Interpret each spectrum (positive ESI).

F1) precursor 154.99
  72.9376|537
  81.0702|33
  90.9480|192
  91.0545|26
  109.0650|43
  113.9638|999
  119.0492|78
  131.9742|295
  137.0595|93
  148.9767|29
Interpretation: Reads as inorganic or metal-containing ion. Confidence 0.80. RT 187 s.

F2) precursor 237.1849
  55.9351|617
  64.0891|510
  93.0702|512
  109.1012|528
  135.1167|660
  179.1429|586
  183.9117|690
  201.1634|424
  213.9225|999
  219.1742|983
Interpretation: Low-mass fragments fit 135.1167 C10H15+, 109.1012 C8H13+, 93.0702 C7H9+. No confident formula. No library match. RT 192 s.

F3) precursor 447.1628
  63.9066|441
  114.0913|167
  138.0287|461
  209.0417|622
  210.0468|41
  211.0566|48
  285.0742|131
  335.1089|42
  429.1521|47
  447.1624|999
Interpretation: Low-mass fragments fit 114.0913 C6H12NO+. No confident formula. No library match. RT 188 s.

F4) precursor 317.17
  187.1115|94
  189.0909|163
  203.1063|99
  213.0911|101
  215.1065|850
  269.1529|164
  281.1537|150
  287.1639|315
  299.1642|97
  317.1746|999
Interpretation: Reads as calcium adduct ion (CaC14H31NO2S+). Confidence 0.63. RT 191 s.

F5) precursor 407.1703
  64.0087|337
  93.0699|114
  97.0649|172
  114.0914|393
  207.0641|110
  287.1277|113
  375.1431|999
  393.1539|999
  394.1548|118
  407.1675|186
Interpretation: Low-mass fragments fit 114.0914 C6H12NO+, 97.0649 C6H9O+, 93.0699 C7H9+. No confident formula. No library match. RT 183 s.

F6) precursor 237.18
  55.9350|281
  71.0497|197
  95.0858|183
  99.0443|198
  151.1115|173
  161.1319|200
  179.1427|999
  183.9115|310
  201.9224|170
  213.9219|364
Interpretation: No confident formula. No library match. RT 184 s.

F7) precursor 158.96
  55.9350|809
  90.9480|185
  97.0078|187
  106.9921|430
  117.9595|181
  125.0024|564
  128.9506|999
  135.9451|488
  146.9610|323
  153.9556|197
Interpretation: Reads as inorganic or metal-containing ion. Confidence 0.80. RT 186 s.

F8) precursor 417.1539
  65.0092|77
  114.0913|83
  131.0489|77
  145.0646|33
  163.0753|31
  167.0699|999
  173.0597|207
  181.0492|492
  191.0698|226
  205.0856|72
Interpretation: Low-mass fragments fit 114.0913 C6H12NO+. No confident formula. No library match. RT 185 s.

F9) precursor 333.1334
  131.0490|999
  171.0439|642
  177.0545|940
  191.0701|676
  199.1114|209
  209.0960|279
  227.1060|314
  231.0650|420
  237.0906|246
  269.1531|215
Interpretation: No confident formula. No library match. RT 188 s.

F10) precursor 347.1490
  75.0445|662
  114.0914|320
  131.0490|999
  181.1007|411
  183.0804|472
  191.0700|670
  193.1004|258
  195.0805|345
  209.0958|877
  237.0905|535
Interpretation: Low-mass fragments fit 114.0914 C6H12NO+, 75.0445 C3H7O2+. No confident formula. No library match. RT 188 s.

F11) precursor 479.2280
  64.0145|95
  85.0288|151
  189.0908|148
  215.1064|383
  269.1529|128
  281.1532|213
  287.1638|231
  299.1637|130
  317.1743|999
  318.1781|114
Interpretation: Low-mass fragments fit 85.0288 C4H5O2+. No confident formula. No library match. RT 190 s.

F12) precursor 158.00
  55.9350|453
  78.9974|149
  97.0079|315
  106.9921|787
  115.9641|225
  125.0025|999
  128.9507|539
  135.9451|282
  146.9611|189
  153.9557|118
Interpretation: Reads as inorganic or metal-containing ion. Confidence 0.80. RT 190 s.

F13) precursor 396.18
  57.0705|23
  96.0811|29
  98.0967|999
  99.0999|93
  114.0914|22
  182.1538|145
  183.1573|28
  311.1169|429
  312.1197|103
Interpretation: [M+H]+ of C18H26N4O4S; best candidate, uncertain: CC(C)CC(=O)N1CCCC(COc2cccc3c2C(N)=NS(=O)(=O)N3)C1. The selected precursor is its M+1 isotope peak. Confidence 0.62. RT 192 s.

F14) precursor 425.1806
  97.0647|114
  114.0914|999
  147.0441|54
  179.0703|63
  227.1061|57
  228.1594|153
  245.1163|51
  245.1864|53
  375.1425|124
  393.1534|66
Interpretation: Low-mass fragments fit 114.0914 C6H12NO+, 97.0647 C6H9O+. No confident formula. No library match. RT 183 s.

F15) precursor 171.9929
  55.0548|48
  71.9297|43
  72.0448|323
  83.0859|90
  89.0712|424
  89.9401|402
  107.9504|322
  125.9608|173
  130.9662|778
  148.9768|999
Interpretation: Reads as inorganic or metal-containing ion. Confidence 0.80. RT 186 s.

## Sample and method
Sample origin: Euphorbiaceae
Instrument: Q-Exactive Plus
Preparation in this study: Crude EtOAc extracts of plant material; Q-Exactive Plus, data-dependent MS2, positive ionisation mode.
Method: Q-Exactive Plus, ddMS2, positive mode
Material: plant crude extract
Extract: ethyl acetate
Setting: New Caledonia
Title: New Caledonian Euphorbiaceae part1
